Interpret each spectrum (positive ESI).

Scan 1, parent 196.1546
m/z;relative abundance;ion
75.044;288;C3H7O2+
83.049;25;
85.029;201;C4H5O2+
87.044;999;C4H7O2+
89.060;55;C4H9O2+
90.063;34;
96.044;36;
97.029;71;
99.044;54;C5H7O2+
101.060;95;C5H9O2+
111.044;38;
115.039;66;
122.060;27;
129.055;170;
136.039;14;
136.076;70;
138.091;26;
147.065;265;
150.091;29;
154.050;26;
164.057;30;
164.071;39;
164.092;26;
168.066;26;
173.023;46;
178.050;25;
178.085;64;
178.123;22;
Call: Ion C8H22NO4+, likely [M+NH4]+ of C8H18O4; structure open. Confidence 0.85. Elutes at 60 s.

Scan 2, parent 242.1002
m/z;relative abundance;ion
84.044;8;C4H6NO+
84.081;14;C5H10N+
86.097;9;C5H12N+
87.044;9;C4H7O2+
96.081;25;C6H10N+
97.029;10;C5H5O2+
98.060;12;C5H8NO+
99.044;10;C5H7O2+
111.007;8;C5H3O3+
111.044;10;C6H7O2+
114.055;11;C5H8NO2+
138.055;9;C7H8NO2+
142.087;11;C7H12NO2+
143.034;27;C6H7O4+
152.071;10;C8H10NO2+
162.055;10;
166.085;12;
181.109;13;
182.081;14;C9H12NO3+
182.117;25;
183.149;40;
197.093;9;
201.073;183;C7H14NaO5+
210.074;46;C8H13NNaO4+
224.092;12;
224.128;11;
224.164;12;
242.100;999;C9H17NNaO5+ (precursor)
Call: Ion C9H17NNaO5+, likely [M+Na]+ of C9H17NO5; structure open. Confidence 0.75. Elutes at 59 s.

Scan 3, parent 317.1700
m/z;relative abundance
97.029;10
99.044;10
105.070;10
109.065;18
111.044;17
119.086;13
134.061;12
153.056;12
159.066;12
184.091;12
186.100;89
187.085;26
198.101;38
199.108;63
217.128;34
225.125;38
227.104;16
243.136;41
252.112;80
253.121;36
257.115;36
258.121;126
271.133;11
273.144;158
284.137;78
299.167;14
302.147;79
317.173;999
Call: Low-mass fragments fit 119.086 C9H11+, 111.044 C6H7O2+, 109.065 C7H9O+, 105.070 C8H9+, 99.044 C5H7O2+, 97.029 C5H5O2+. No confident formula. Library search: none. Elutes at 61 s.

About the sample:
Source given for the study: environmental samples
Instrument: Q Exactive
Extract: solid-phase extraction (PPL)
Setting: coral reef, Moorea
Material: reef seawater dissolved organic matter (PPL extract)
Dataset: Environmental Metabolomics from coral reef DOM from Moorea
